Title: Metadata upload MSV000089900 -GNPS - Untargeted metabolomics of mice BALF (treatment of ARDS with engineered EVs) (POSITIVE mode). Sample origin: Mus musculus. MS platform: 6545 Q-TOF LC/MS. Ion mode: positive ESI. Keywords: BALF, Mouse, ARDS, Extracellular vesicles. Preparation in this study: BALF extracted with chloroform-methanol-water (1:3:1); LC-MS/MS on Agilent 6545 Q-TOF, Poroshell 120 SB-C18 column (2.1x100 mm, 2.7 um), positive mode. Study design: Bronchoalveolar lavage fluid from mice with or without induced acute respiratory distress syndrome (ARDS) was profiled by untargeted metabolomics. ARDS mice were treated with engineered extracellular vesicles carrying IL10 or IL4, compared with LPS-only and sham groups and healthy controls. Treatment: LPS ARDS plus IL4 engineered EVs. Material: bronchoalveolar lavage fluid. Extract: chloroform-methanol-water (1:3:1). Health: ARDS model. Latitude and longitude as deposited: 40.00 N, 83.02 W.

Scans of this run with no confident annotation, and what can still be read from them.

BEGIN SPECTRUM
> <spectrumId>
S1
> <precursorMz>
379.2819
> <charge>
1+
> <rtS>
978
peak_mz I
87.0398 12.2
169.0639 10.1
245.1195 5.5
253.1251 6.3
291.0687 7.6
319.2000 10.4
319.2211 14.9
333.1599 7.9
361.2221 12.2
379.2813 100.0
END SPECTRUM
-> Tentative composition C21H40NaO4+. This ion alone may not settle the call.

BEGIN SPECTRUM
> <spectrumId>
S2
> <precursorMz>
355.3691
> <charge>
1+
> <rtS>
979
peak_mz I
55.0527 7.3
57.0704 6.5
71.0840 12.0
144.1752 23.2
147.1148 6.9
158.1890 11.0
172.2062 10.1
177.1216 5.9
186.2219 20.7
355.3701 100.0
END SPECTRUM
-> Ranked ion formulas (unconfirmed): C22H47N2O+ (score 0.27, explains 62%). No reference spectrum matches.

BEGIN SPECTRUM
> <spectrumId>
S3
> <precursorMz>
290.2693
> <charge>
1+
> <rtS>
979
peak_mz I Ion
57.0574 8.8
67.0527 8.7 C5H7+
84.9595 8.4
114.9866 17.7
122.0792 26.1
136.9314 12.7
167.1449 8.8
242.2496 31.9 C15H32NO+
271.9500 9.5
290.2690 100.0 C16H36NO3+ precursor
END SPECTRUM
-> Tentative composition C16H36NO3+. A better scan would help confirm this. (p = 0.78)

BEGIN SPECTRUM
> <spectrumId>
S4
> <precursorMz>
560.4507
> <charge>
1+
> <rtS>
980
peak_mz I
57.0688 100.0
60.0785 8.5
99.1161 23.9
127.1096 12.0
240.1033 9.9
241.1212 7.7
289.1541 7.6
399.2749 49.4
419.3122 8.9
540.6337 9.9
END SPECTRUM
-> Formula: undetermined. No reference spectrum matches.

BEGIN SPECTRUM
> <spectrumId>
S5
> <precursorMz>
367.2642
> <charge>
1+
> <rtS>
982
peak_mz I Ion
57.0695 5.6 C4H9+
133.1004 3.1
135.1169 5.1 C10H15+
171.1176 3.1
189.1274 11.2 C13H17O+
311.2015 100.0 C21H27O2+
367.2650 24.5 C25H35O2+ precursor
END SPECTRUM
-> Tentative composition C25H35O2+. (p = 0.79)

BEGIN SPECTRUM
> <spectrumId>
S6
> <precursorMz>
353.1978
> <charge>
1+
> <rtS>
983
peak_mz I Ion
83.0507 5.8 C5H7O+
83.0831 5.1
85.0646 13.8 C5H9O+
86.0951 4.8
93.0693 4.9 C7H9+
147.0803 100.0 C10H11O+
153.0906 8.2 C9H13O2+
165.0905 19.1 C10H13O2+
195.0902 6.8
227.0328 6.4
END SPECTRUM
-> Ion C19H29O6+, likely [M+H]+ of C19H28O6; structure open. (p = 0.85)

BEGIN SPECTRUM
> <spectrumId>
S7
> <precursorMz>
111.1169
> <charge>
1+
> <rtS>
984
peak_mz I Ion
55.0538 22.5 C4H7+
56.9627 6.9
62.9893 7.2
69.0699 100.0 C5H9+
76.9267 19.0
82.9628 6.5
83.0831 8.4
93.0024 19.7
END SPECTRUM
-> Ion C8H15+, likely [M+H-H2O]+ of C8H16O; structure open. A better scan would help confirm this. (p = 0.85).
Chance of each structure for C8H16O [M+H-H2O]+: Octanal, CCCCCCCC=O: 0.20; 1-Octen-3-ol, C=CC(O)CCCCC: 0.10; 2-Octanone, CCCCCCC(C)=O: 0.05; other: 0.65

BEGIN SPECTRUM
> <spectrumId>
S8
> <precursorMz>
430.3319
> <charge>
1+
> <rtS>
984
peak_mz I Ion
58.0659 19.6 C3H8N+
164.1081 20.3 C10H14NO+
174.1474 23.6 C9H20NO2+
180.1808 16.2
297.2779 40.3 C19H37O2+
311.2018 100.0
362.3375 16.4
367.2653 98.9 C25H35O2+
368.2588 18.7 C24H34NO2+
412.1927 16.8
END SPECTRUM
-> Tentative composition C27H44NO3+. A better scan would help confirm this. (p = 0.77)

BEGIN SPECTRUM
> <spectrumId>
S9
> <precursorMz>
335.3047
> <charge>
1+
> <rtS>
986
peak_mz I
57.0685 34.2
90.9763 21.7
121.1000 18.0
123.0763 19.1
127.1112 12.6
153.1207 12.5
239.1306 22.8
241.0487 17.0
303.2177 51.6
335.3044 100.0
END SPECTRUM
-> Tentative composition C19H40N2NaO+. This ion alone may not settle the call.

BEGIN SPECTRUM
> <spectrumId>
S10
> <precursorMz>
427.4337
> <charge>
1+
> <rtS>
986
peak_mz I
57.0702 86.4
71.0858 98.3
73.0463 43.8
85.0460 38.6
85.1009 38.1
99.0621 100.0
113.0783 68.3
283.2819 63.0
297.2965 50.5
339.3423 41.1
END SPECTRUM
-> Formula: undetermined. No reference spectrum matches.

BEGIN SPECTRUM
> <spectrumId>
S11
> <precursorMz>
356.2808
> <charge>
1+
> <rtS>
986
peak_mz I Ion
57.0698 71.5 C4H9+
89.0598 39.2
121.0656 35.1 C8H9O+
133.0857 24.1
139.0746 7.2 C8H11O2+
144.1727 4.8
165.0915 40.8 C10H13O2+
183.1030 5.2
209.1183 14.9
227.1270 100.0 C12H19O4+
END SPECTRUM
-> [M+NH4]+ of C20H34O4, probably CC(C)(C)CC(C)(C)c1ccc(OCCOCCOCCO)cc1. Likely class: Benzene and substituted derivatives. (p = 0.72).
Chance of each structure for C20H34O4 [M+NH4]+: CC(C)(C)CC(C)(C)c1ccc(OCCOCCOCCO)cc1: 0.72; other: 0.28

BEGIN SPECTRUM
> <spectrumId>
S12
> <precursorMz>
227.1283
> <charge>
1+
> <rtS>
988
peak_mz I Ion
69.0711 13.3 C5H9+
77.0394 18.3 C6H5+
83.0864 15.7 C6H11+
84.9589 20.4
89.0608 33.8 C4H9O2+
93.0695 39.8 C7H9+
95.0513 15.7
121.0644 100.0 C8H9O+
143.1396 14.5
167.0184 13.3
END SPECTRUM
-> Tentatively 2-[2-(2-phenoxyethoxy)ethoxy]ethanol, OCCOCCOCCOc1ccccc1 (C12H18O4, [M+H]+). Likely class: Phenol ethers. A better scan would help confirm this. (p = 0.66).
Chance of each structure for C12H18O4 [M+H]+: 2-[2-(2-phenoxyethoxy)ethoxy]ethanol, OCCOCCOCCOc1ccccc1: 0.66; other: 0.34

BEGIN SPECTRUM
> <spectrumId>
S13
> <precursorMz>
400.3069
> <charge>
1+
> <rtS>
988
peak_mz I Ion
57.0698 74.7 C4H9+
89.0601 68.5
121.0653 37.0 C8H9O+
133.0868 24.3
165.0911 37.2 C10H13O2+
183.1028 10.4 C10H15O3+
209.1162 10.8 C12H17O3+
233.1900 10.4
271.1560 100.0 C14H23O5+
277.2165 12.3
END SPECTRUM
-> [M+NH4]+ of C22H38O5, probably Triton X-45(n=4), CC(C)(C)CC(C)(C)c1ccc(OCCOCCOCCOCCO)cc1. Likely class: Benzene and substituted derivatives. (p = 0.78).
Chance of each structure for C22H38O5 [M+NH4]+: Triton X-45(n=4), CC(C)(C)CC(C)(C)c1ccc(OCCOCCOCCOCCO)cc1: 0.78; other: 0.22

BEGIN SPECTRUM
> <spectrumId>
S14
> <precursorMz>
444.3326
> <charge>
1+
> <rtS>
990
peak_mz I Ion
57.0702 60.1 C4H9+
89.0596 44.2
121.0640 27.5 C8H9O+
133.0849 56.2
165.0916 42.8 C10H13O2+
177.1113 14.8
233.1913 17.5 C16H25O+
277.2168 43.5
315.1811 100.0 C16H27O6+
427.3075 18.9 C24H43O6+
END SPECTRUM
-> [M+NH4]+ of C24H42O6, probably CC(C)(C)CC(C)(C)c1ccc(OCCOCCOCCOCCOCCO)cc1. Likely class: Benzene and substituted derivatives. (p = 0.76).
Chance of each structure for C24H42O6 [M+NH4]+: CC(C)(C)CC(C)(C)c1ccc(OCCOCCOCCOCCOCCO)cc1: 0.76; other: 0.24

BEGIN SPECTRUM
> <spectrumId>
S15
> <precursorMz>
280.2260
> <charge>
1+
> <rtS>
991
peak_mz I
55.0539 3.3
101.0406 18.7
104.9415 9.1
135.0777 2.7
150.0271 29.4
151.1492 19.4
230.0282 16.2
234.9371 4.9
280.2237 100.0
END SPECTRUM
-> The ion is C15H31NNaO2+. This ion alone may not settle the call.

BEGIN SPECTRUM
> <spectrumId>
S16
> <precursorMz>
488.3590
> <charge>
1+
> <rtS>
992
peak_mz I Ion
57.0697 60.9 C4H9+
89.0601 100.0
121.0650 46.4 C8H9O+
133.0861 80.8
165.0926 50.4
177.1117 30.2
209.1169 26.1 C12H17O3+
277.2163 73.2
359.2079 65.8 C18H31O7+
471.3304 27.4 C26H47O7+
END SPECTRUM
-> [M+NH4]+ of C26H46O7, probably CC(C)(C)CC(C)(C)c1ccc(OCCOCCOCCOCCOCCOCCO)cc1. Likely class: Benzene and substituted derivatives. (p = 0.77).
Chance of each structure for C26H46O7 [M+NH4]+: CC(C)(C)CC(C)(C)c1ccc(OCCOCCOCCOCCOCCOCCO)cc1: 0.77; other: 0.23

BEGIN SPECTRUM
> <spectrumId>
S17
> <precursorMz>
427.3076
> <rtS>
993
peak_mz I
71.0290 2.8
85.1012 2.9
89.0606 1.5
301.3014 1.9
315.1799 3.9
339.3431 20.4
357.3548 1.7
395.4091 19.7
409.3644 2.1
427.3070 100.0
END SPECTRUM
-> Tentative composition C24H43O6+. This ion alone may not settle the call.

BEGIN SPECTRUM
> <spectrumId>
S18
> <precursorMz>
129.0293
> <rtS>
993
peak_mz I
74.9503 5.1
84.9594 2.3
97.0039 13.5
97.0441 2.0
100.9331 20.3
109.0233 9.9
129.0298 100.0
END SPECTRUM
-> Losses from the precursor: HF to 109.0233, CH4O to 97.0039. Formula: undetermined. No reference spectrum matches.

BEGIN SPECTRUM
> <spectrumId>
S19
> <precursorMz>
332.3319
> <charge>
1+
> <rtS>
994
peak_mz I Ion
57.0679 1.8 C4H9+
58.0641 3.5 C3H8N+
91.0531 17.6 C7H7+
136.9225 2.1
218.1093 1.5
240.2683 11.9 C16H34N+
251.0573 1.9
255.1205 1.7
326.0628 2.0
332.3323 100.0 C23H42N+ precursor
END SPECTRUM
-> Tentatively Benzyl-dimethyl-tetradecylammonium, CCCCCCCCCCCCCC[N+](C)(C)Cc1ccccc1 or a related isomer (C23H42N, [M]+). Likely class: Benzene and substituted derivatives. A better scan would help confirm this. (p = 0.65).
Chance of each structure for C23H42N [M]+: Benzyl-dimethyl-tetradecylammonium, CCCCCCCCCCCCCC[N+](C)(C)Cc1ccccc1: 0.30; benzyl-dodecyl-diethylazanium, CCCCCCCCCCCC[N+](CC)(CC)Cc1ccccc1: 0.03; other: 0.67

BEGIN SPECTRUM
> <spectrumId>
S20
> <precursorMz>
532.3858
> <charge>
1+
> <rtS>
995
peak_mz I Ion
57.0697 79.1 C4H9+
89.0601 79.9
133.0860 100.0
165.0910 50.3 C10H13O2+
177.1106 50.5
209.1151 21.2 C12H17O3+
233.1896 34.9 C16H25O+
277.2167 51.3 C18H29O2+
403.2329 28.1 C20H35O8+
515.3588 43.5 C28H51O8+
END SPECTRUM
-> [M+NH4]+ of C28H50O8, probably CC(C)(C)CC(C)(C)c1ccc(OCCOCCOCCOCCOCCOCCOCCO)cc1. Likely class: Benzene and substituted derivatives. (p = 0.77).
Chance of each structure for C28H50O8 [M+NH4]+: CC(C)(C)CC(C)(C)c1ccc(OCCOCCOCCOCCOCCOCCOCCO)cc1: 0.77; other: 0.23

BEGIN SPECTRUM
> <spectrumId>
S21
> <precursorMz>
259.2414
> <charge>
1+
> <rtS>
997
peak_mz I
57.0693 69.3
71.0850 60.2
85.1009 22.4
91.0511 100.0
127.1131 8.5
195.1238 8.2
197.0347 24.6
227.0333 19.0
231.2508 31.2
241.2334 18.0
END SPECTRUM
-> Formula: undetermined. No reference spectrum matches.

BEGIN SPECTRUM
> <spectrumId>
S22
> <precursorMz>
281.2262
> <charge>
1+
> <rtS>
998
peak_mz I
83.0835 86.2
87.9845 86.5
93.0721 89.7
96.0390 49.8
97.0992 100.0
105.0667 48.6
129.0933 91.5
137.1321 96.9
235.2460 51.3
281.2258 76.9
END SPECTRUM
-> Formula: undetermined. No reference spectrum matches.

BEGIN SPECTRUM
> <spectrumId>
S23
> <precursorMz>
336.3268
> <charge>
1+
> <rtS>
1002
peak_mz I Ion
67.0553 66.1 C5H7+
81.0703 35.0 C6H9+
83.0861 100.0 C6H11+
97.1009 48.0 C7H13+
100.0761 41.5 C5H10NO+
109.1012 49.5 C8H13+
133.1009 38.4 C10H13+
135.1180 63.6 C10H15+
149.1326 35.9 C11H17+
319.2978 60.1 C22H39O+
END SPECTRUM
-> A weak lead: FA 22:2 amide, C22H41NO, [M+H]+. (p = 0.53)

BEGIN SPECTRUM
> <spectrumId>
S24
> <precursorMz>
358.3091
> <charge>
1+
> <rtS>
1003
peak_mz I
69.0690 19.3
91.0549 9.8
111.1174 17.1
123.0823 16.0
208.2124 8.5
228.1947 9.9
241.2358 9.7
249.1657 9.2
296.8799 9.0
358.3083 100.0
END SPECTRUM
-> Tentative composition C22H41NNaO+. This ion alone may not settle the call.

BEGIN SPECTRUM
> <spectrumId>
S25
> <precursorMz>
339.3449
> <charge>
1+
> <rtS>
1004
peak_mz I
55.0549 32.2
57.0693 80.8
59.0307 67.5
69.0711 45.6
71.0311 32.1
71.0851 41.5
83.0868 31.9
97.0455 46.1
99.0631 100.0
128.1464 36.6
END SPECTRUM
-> Formula: undetermined. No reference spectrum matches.

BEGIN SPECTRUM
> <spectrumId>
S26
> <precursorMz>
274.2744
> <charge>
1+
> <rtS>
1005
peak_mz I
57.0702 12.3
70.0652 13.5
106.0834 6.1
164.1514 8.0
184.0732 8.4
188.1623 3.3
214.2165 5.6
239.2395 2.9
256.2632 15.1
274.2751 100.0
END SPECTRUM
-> Losses from the precursor: H2O to 256.2632, H2O + NH3 to 239.2395. Ranked ion formulas (unconfirmed): C16H36NO2+ (score 0.64, explains 44%). If right, neutral C16H35NO2, [M+H]+. Assuming C16H36NO2+: fragments: 256.2632 C16H34NO+, 214.2165 C13H28NO+, 188.1623 C10H22NO2+, 70.0652 C4H8N+, 57.0702 C4H9+. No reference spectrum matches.

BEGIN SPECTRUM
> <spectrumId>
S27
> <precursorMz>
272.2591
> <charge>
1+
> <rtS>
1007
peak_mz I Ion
56.9634 8.9
69.0725 9.8
70.0652 12.4 C4H8N+
87.0432 22.4 C4H7O2+
173.0726 14.3
230.2478 100.0 C14H32NO+
240.1322 11.3
254.2438 10.1
255.2323 15.2 C16H31O2+
272.2561 13.1 C16H34NO2+ precursor
END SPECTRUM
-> The ion is C16H34NO2+. (p = 0.96)

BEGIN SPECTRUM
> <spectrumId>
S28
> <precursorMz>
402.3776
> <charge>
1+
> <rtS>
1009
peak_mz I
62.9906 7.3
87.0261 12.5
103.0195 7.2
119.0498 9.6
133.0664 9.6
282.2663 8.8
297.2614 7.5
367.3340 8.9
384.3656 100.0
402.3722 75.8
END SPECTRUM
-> Losses from the precursor: H2O to 384.3656. Formula: undetermined. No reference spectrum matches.

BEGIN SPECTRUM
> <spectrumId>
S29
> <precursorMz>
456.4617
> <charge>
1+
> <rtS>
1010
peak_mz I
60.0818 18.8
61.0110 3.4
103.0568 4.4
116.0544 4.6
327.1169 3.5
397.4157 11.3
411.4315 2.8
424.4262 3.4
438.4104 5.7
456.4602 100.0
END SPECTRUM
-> Formula: undetermined. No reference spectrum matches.

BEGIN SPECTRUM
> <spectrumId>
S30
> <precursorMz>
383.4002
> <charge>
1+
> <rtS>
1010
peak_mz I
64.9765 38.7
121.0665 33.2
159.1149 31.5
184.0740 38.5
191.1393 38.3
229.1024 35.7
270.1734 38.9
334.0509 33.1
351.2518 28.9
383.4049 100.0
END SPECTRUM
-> Formula: undetermined. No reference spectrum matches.

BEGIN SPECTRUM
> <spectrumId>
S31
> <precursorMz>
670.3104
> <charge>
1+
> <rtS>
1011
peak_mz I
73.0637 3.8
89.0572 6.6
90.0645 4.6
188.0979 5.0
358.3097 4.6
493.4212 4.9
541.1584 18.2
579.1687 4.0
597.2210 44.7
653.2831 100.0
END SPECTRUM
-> Losses from the precursor: NH3 to 653.2831. Ranked ion formulas (unconfirmed): C38H44N3O8+ (score 0.33, explains 85%); C35H48N3O8S+ (score 0.21, explains 89%); C36H45N3NaO8+ (score 0.11, explains 89%). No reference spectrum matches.

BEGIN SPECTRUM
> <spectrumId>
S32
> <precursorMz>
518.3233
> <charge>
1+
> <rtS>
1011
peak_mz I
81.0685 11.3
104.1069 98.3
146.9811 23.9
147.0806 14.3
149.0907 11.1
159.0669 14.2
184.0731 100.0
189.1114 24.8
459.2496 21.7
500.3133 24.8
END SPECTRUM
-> Losses from the precursor: H2O to 500.3133, C3H9N to 459.2496. Ranked ion formulas (unconfirmed): C28H44N3O6+ (score 0.13, explains 92%). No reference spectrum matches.

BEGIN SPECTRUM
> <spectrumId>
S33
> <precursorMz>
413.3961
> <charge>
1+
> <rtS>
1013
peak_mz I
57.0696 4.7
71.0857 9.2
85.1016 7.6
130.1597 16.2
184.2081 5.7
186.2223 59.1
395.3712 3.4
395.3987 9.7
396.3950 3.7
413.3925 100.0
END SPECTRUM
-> Formula: undetermined. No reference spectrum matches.

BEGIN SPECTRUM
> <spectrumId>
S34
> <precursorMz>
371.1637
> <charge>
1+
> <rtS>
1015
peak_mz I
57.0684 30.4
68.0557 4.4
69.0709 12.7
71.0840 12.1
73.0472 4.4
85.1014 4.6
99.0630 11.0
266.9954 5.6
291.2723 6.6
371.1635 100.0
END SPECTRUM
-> Formula: undetermined. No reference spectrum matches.
